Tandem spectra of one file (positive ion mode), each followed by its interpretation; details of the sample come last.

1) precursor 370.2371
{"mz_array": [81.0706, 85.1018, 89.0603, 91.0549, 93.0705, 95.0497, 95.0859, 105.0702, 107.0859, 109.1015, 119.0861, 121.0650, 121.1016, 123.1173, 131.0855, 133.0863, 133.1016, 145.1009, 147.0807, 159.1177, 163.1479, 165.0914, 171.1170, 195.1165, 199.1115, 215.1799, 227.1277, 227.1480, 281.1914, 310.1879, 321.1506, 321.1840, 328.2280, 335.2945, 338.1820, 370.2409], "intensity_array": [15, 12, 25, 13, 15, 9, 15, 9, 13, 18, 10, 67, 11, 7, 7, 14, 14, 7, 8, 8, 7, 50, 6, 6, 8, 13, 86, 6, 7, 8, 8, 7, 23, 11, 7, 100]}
Neutral losses: C2H2O to 328.2280. Small ions: 171.1170 C13H15+, 165.0914 C10H13O2+, 163.1479 C12H19+, 159.1177 C12H15+, 131.0855 C10H11+, 123.1173 C9H15+, 121.1016 C9H13+, 121.0650 C8H9O+, 119.0861 C9H11+, 109.1015 C8H13+, 107.0859 C8H11+, 105.0702 C8H9+, 95.0859 C7H11+, 95.0497 C6H7O+, 93.0705 C7H9+, 91.0549 C7H7+, 89.0603 C4H9O2+, 85.1018 C6H13+, 81.0706 C6H9+. Commonly read as 91.0549 (benzyl or tropylium), 89.0603 (polyethylene glycol unit), though other structures fit. Formula: undetermined. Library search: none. tR 639 s.

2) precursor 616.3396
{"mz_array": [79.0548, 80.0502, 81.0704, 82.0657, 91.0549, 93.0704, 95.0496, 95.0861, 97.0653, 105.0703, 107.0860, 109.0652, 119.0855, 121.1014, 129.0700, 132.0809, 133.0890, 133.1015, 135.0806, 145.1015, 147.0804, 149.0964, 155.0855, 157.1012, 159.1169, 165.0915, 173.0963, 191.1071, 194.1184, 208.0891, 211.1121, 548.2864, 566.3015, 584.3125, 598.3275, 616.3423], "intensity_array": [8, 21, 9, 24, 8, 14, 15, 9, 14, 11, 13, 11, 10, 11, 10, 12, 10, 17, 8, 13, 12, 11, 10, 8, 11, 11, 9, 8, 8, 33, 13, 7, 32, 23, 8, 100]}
Small ions: 165.0915 C10H13O2+, 159.1169 C12H15+, 155.0855 C12H11+, 149.0964 C10H13O+, 135.0806 C9H11O+, 132.0809 C9H10N+, 129.0700 C10H9+, 121.1014 C9H13+, 119.0855 C9H11+, 109.0652 C7H9O+, 107.0860 C8H11+, 105.0703 C8H9+, 97.0653 C6H9O+, 95.0861 C7H11+, 95.0496 C6H7O+, 93.0704 C7H9+, 91.0549 C7H7+, 82.0657 C5H8N+, 81.0704 C6H9+, 80.0502 C5H6N+, 79.0548 C6H7+. Commonly read as 91.0549 (benzyl or tropylium), though other structures fit. Formula: undetermined. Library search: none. tR 628 s.

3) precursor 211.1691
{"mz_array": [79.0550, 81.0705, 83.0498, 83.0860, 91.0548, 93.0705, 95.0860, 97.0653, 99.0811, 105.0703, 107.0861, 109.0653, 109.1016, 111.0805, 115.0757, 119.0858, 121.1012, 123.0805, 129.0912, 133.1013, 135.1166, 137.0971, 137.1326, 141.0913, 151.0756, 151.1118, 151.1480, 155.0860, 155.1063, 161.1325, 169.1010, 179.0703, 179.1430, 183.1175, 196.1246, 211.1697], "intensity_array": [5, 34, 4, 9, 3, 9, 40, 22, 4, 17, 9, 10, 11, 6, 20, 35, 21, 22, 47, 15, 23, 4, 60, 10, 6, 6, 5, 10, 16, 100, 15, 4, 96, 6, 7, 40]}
A weak lead: FA 12:2 methyl ester, C13H22O2, [M+H]+. Estimated probability 0.53. tR 641 s.
Fragment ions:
  79.0550 C6H7+
  81.0705 C6H9+
  83.0498 C5H7O+
  83.0860 C6H11+
  93.0705 C7H9+
  95.0860 C7H11+
  97.0653 C6H9O+
  99.0811 C6H11O+
  105.0703 C8H9+
  107.0861 C8H11+
  109.0653 C7H9O+
  109.1016 C8H13+
  111.0805 C7H11O+
  115.0757 C6H11O2+
  121.1012 C9H13+
  123.0805 C8H11O+
  129.0912 C7H13O2+
  135.1166 C10H15+
  137.0971 C9H13O+
  137.1326 C10H17+
  141.0913 C8H13O2+
  151.1118 C10H15O+
  151.1480 C11H19+
  155.1063 C9H15O2+
  161.1325 C12H17+
  179.1430 C12H19O+
  211.1697 precursor

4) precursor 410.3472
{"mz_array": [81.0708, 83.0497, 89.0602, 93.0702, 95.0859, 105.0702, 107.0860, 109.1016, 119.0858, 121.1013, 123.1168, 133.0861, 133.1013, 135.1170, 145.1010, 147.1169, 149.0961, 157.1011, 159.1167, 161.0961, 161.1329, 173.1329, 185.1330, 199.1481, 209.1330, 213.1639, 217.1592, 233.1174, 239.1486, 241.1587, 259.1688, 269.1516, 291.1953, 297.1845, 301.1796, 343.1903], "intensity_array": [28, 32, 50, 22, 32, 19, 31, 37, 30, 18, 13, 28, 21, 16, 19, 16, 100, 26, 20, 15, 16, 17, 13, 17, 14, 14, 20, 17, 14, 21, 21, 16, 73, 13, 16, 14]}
Tentatively 2-[2-[2-[2-(2-undecoxyethoxy)ethoxy]ethoxy]ethoxy]ethanol, CCCCCCCCCCCOCCOCCOCCOCCOCCO or a related isomer (C21H44O6, [M+NH4]+). Class: Organooxygen compounds. This scan alone may not settle the call. Estimated probability 0.57. tR 639 s.
Chance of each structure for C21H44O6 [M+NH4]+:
  2-[2-[2-[2-(2-undecoxyethoxy)ethoxy]ethoxy]ethoxy]ethanol, CCCCCCCCCCCOCCOCCOCCOCCOCCO: 57%
  CC(C)CCCCCCCCOCCOCCOCCOCCOCCO: 4%
  other: 39%
Fragment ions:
  81.0708 C6H9+
  83.0497 C5H7O+
  93.0702 C7H9+
  95.0859 C7H11+
  105.0702 C8H9+
  107.0860 C8H11+
  109.1016 C8H13+
  119.0858 C9H11+
  121.1013 C9H13+
  123.1168 C9H15+
  135.1170 C10H15+
  147.1169 C11H15+
  149.0961 C10H13O+
  159.1167 C12H15+
  161.0961 C11H13O+
  161.1329 C12H17+
  173.1329 C13H17+
  185.1330 C14H17+
  199.1481 C15H19+
  213.1639 C16H21+
  217.1592 C15H21O+
  239.1486 C10H23O6+

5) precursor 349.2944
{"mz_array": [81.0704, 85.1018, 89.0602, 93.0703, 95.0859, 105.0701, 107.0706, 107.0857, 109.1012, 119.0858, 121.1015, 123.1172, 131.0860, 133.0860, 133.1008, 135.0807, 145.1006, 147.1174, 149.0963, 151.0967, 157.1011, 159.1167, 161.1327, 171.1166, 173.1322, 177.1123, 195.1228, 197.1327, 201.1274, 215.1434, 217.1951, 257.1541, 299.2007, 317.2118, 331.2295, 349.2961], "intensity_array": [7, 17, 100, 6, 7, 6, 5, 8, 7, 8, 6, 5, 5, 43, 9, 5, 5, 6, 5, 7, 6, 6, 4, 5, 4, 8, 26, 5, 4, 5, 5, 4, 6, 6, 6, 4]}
Tentatively 2-[2-[2-(2-undecoxyethoxy)ethoxy]ethoxy]ethanol, CCCCCCCCCCCOCCOCCOCCOCCO or a related isomer (C19H40O5, [M+H]+). Class: Organooxygen compounds. Estimated probability 0.52. tR 638 s.
Chance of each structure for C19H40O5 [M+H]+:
  2-[2-[2-(2-undecoxyethoxy)ethoxy]ethoxy]ethanol, CCCCCCCCCCCOCCOCCOCCOCCO: 52%
  2-[2-[2-[2-(3-methyldecoxy)ethoxy]ethoxy]ethoxy]ethanol, CCCCCCCC(C)CCOCCOCCOCCOCCO: 5%
  other: 43%
Fragment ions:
  81.0704 C6H9+
  85.1018 C6H13+
  93.0703 C7H9+
  95.0859 C7H11+
  105.0701 C8H9+
  107.0706 C4H11O3+
  107.0857 C8H11+
  109.1012 C8H13+
  119.0858 C9H11+
  121.1015 C9H13+
  123.1172 C9H15+
  131.0860 C10H11+
  135.0807 C9H11O+
  147.1174 C11H15+
  149.0963 C10H13O+
  151.0967 C6H15O4+
  159.1167 C12H15+
  161.1327 C12H17+
  173.1322 C13H17+
  195.1228 C8H19O5+
  217.1951 C16H25+
  349.2961 precursor

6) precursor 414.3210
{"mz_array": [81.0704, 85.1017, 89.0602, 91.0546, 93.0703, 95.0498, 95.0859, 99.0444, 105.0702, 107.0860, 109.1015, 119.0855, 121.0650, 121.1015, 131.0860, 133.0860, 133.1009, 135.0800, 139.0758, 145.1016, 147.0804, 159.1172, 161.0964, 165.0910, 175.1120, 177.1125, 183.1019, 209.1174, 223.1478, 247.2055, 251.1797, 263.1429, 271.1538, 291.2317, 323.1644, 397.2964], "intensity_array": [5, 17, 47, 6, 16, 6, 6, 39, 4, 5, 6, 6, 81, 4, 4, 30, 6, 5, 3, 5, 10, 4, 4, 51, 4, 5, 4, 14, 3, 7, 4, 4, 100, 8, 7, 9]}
Ion C23H44NO5+, likely [M+NH4]+ of C23H40O5; structure open. Estimated probability 0.97. tR 642 s.
Chance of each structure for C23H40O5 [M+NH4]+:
  CCCCCCC(C)(C)c1ccc(OCCOCCOCCOCCO)cc1: 30%
  other: 70%
Fragment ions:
  81.0704 C6H9+
  85.1017 C6H13+
  91.0546 C7H7+
  93.0703 C7H9+
  95.0498 C6H7O+
  95.0859 C7H11+
  99.0444 C5H7O2+
  105.0702 C8H9+
  107.0860 C8H11+
  109.1015 C8H13+
  119.0855 C9H11+
  121.0650 C8H9O+
  131.0860 C10H11+
  135.0800 C9H11O+
  147.0804 C10H11O+
  165.0910 C10H13O2+
  209.1174 C12H17O3+
  271.1538 C14H23O5+
  397.2964 C23H41O5+

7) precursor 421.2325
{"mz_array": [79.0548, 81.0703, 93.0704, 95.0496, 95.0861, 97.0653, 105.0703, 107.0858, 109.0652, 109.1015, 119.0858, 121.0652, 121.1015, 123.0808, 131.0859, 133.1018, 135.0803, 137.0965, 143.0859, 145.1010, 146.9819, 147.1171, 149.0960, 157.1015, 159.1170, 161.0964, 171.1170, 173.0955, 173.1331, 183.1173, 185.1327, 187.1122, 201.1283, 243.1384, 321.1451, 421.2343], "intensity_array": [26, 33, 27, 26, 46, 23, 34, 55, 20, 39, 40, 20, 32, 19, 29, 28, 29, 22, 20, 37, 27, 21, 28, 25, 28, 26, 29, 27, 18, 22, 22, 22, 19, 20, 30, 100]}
Ion C18H39NaO7P+, likely [M+Na]+ of C18H39O7P; structure open. Estimated probability 0.76. tR 625 s.
Chance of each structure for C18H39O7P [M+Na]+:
  Tri(butoxyethyl)phosphate, CCCCOCCOP(=O)(OCCOCCCC)OCCOCCCC: 12%
  tris[2-(2-methylpropoxy)ethyl] phosphate, CC(C)COCCOP(=O)(OCCOCC(C)C)OCCOCC(C)C: 3%
  other: 85%
Fragment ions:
  79.0548 C6H7+
  81.0703 C6H9+
  93.0704 C7H9+
  95.0496 C6H7O+
  95.0861 C7H11+
  97.0653 C6H9O+
  105.0703 C8H9+
  107.0858 C8H11+
  109.0652 C7H9O+
  109.1015 C8H13+
  119.0858 C9H11+
  121.0652 C8H9O+
  121.1015 C9H13+
  123.0808 C8H11O+
  131.0859 C10H11+
  135.0803 C9H11O+
  137.0965 C9H13O+
  143.0859 C11H11+
  146.9819 C2H5NaO4P+
  147.1171 C11H15+
  149.0960 C10H13O+
  159.1170 C12H15+
  161.0964 C11H13O+
  171.1170 C13H15+
  173.1331 C13H17+
  183.1173 C14H15+
  185.1327 C14H17+
  187.1122 C13H15O+
  201.1283 C14H17O+
  321.1451 C12H27NaO6P+
  421.2343 precursor

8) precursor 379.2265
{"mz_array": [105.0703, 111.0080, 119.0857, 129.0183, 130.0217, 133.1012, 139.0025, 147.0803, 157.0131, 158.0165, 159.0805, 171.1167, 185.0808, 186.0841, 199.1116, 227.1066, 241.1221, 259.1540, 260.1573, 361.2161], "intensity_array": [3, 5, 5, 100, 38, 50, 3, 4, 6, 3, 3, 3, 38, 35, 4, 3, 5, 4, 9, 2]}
Best ion formula, uncertain: C25H31O3+. Much of the strong signal is not assigned to this ion. tR 630 s.

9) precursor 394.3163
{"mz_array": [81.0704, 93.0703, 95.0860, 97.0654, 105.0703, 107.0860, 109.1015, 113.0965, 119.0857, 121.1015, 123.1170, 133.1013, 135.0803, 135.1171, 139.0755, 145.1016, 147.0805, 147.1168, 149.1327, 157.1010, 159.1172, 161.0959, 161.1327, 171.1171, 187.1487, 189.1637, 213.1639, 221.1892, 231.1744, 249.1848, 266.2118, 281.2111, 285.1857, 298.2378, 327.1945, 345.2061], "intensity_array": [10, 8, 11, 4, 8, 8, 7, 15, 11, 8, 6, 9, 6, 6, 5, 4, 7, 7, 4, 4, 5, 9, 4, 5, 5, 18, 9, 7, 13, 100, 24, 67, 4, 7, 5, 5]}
Ion formula C20H44NO6+; adduct and structure open. This scan alone may not settle the call. Much of the strong signal is not assigned to this ion. tR 643 s.

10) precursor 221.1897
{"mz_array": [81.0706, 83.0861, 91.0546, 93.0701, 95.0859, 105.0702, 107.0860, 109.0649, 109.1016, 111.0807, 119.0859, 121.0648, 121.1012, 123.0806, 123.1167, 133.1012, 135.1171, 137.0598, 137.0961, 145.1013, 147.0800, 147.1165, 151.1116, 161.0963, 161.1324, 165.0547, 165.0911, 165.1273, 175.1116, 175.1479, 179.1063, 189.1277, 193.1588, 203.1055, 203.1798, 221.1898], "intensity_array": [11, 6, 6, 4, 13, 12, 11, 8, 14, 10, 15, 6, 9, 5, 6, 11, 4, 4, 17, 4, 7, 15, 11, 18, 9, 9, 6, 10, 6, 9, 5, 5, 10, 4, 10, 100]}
Ion C15H25O+, likely [M+H]+ of C15H24O; structure open. Estimated probability 0.78. tR 643 s.
Fragment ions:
  81.0706 C6H9+
  83.0861 C6H11+
  91.0546 C7H7+
  93.0701 C7H9+
  95.0859 C7H11+
  105.0702 C8H9+
  107.0860 C8H11+
  109.0649 C7H9O+
  109.1016 C8H13+
  111.0807 C7H11O+
  119.0859 C9H11+
  121.0648 C8H9O+
  121.1012 C9H13+
  123.0806 C8H11O+
  123.1167 C9H15+
  135.1171 C10H15+
  137.0961 C9H13O+
  147.1165 C11H15+
  151.1116 C10H15O+
  161.1324 C12H17+
  165.1273 C11H17O+
  175.1479 C13H19+
  193.1588 C13H21O+
  203.1798 C15H23+
  221.1898 precursor

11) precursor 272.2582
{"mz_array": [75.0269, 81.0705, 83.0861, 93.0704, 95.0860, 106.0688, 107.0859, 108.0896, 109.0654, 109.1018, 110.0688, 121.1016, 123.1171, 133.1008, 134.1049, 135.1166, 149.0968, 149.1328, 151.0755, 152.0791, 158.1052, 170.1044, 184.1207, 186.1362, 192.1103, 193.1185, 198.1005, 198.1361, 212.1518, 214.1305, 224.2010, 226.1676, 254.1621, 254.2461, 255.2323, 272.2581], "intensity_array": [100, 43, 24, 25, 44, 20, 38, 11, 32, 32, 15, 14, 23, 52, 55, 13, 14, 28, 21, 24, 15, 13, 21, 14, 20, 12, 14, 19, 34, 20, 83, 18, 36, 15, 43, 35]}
Ion C16H34NO2+, likely [M+H]+ of C16H33NO2; structure open. tR 628 s.

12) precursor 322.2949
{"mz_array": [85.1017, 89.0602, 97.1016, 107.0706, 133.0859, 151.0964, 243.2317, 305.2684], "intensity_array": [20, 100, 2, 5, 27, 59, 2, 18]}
Tentatively 2-[2-(2-undecoxyethoxy)ethoxy]ethanol, CCCCCCCCCCCOCCOCCOCCO or a related isomer (C17H36O4, [M+NH4]+). Class: Organooxygen compounds. Estimated probability 0.69. tR 637 s.
Chance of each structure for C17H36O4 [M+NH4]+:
  2-[2-(2-undecoxyethoxy)ethoxy]ethanol, CCCCCCCCCCCOCCOCCOCCO: 69%
  2-[2-[2-(9-methyldecoxy)ethoxy]ethoxy]ethanol, CC(C)CCCCCCCCOCCOCCOCCO: 7%
  other: 24%
Fragment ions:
  85.1017 C6H13+
  107.0706 C4H11O3+
  151.0964 C6H15O4+
  305.2684 C17H37O4+

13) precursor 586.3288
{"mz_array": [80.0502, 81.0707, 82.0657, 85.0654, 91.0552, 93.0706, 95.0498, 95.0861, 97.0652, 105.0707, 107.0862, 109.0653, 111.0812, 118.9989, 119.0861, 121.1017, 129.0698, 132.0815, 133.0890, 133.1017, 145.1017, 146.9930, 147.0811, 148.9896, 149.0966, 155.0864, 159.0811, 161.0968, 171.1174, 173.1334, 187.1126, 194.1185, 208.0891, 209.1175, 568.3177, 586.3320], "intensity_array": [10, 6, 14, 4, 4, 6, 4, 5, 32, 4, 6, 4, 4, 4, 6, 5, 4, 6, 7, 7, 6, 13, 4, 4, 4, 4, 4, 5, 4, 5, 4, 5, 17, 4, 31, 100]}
Small ions: 173.1334 C13H17+, 171.1174 C13H15+, 149.0966 C10H13O+, 132.0815 C9H10N+, 129.0698 C10H9+, 121.1017 C9H13+, 119.0861 C9H11+, 111.0812 C7H11O+, 109.0653 C7H9O+, 107.0862 C8H11+, 97.0652 C6H9O+, 95.0861 C7H11+, 95.0498 C6H7O+, 85.0654 C5H9O+, 82.0657 C5H8N+. Ranked ion formulas (unconfirmed): C25H53N3O8PS+ (96% of fragment height). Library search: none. tR 642 s.

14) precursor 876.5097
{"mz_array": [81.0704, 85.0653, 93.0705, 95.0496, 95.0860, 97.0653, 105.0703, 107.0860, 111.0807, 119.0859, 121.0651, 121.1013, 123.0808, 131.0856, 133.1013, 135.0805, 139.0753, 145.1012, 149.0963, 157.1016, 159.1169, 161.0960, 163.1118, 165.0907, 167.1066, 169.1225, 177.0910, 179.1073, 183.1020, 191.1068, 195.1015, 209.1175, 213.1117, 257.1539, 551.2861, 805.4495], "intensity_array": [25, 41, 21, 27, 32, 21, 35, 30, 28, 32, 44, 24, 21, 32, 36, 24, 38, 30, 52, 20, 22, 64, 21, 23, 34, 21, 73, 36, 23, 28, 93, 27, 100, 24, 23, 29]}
Tentatively CC1=CC(C)CC2(C)CCC(O2)C23CCC(C)(CC(O2)C2OC(C)(CC2=O)C2OC4(CCCC(O4)C(C)C(=O)OC4CC(C5(O)OCCC(C)C5O)OC4C=C1)CCC2O)O3 or a related isomer (C47H70O14, [M+NH4]+). Estimated probability 0.51. tR 637 s.
Fragment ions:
  81.0704 C6H9+
  85.0653 C5H9O+
  93.0705 C7H9+
  95.0496 C6H7O+
  95.0860 C7H11+
  97.0653 C6H9O+
  105.0703 C8H9+
  107.0860 C8H11+
  111.0807 C7H11O+
  119.0859 C9H11+
  121.0651 C8H9O+
  121.1013 C9H13+
  123.0808 C8H11O+
  131.0856 C10H11+
  135.0805 C9H11O+
  139.0753 C8H11O2+
  149.0963 C10H13O+
  159.1169 C12H15+
  161.0960 C11H13O+
  163.1118 C11H15O+
  165.0907 C10H13O2+
  167.1066 C10H15O2+
  169.1225 C10H17O2+
  177.0910 C11H13O2+
  179.1073 C11H15O2+
  183.1020 C10H15O3+
  191.1068 C12H15O2+
  195.1015 C11H15O3+
  209.1175 C12H17O3+
  213.1117 C11H17O4+
  257.1539 C17H21O2+
  551.2861 C29H43O10+

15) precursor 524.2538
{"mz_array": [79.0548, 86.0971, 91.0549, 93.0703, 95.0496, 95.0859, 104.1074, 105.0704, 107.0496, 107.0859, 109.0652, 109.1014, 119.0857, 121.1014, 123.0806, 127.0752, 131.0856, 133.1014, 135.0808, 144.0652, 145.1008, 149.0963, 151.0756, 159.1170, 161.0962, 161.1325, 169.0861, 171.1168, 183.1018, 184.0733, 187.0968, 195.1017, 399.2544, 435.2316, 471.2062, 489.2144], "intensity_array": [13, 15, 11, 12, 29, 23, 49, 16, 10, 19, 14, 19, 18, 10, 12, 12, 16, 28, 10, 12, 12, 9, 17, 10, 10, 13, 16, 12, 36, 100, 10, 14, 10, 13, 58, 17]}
Small ions: 171.1168 C13H15+, 161.1325 C12H17+, 159.1170 C12H15+, 149.0963 C10H13O+, 144.0652 C6H10NO3+, 135.0808 C9H11O+, 131.0856 C10H11+, 127.0752 C7H11O2+, 123.0806 C8H11O+, 121.1014 C9H13+, 119.0857 C9H11+, 109.1014 C8H13+, 109.0652 C7H9O+, 107.0859 C8H11+, 107.0496 C7H7O+, 105.0704 C8H9+, 104.1074 C5H14NO+, 95.0859 C7H11+, 95.0496 C6H7O+, 93.0703 C7H9+, 91.0549 C7H7+, 86.0971 C5H12N+, 79.0548 C6H7+. Commonly read as 104.1074 (choline), though other structures fit. Ranked ion formulas (unconfirmed): C32H34N3O4+ (96% of fragment height). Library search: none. tR 642 s.

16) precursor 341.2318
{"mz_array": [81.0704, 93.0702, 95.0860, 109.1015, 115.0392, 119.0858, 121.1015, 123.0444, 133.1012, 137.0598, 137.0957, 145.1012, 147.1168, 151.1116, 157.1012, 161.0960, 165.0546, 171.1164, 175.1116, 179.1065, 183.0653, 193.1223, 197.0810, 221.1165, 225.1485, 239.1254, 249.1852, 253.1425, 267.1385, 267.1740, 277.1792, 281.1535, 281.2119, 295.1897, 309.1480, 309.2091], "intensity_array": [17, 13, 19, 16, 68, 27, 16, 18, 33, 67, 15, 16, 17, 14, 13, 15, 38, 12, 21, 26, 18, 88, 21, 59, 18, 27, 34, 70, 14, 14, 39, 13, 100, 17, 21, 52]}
Ion C19H33O5+, likely [M+H]+ of C19H32O5; structure open. Estimated probability 0.79. tR 633 s.
Fragment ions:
  81.0704 C6H9+
  93.0702 C7H9+
  95.0860 C7H11+
  109.1015 C8H13+
  115.0392 C5H7O3+
  119.0858 C9H11+
  121.1015 C9H13+
  123.0444 C7H7O2+
  137.0598 C8H9O2+
  137.0957 C9H13O+
  147.1168 C11H15+
  151.1116 C10H15O+
  161.0960 C11H13O+
  165.0546 C9H9O3+
  171.1164 C13H15+
  175.1116 C12H15O+
  179.1065 C11H15O2+
  183.0653 C9H11O4+
  193.1223 C12H17O2+
  197.0810 C10H13O4+
  225.1485 C13H21O3+
  249.1852 C16H25O2+
  281.2119 C17H29O3+

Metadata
Source given for the study: environmental samples
Acquired on: Q Exactive
Preparation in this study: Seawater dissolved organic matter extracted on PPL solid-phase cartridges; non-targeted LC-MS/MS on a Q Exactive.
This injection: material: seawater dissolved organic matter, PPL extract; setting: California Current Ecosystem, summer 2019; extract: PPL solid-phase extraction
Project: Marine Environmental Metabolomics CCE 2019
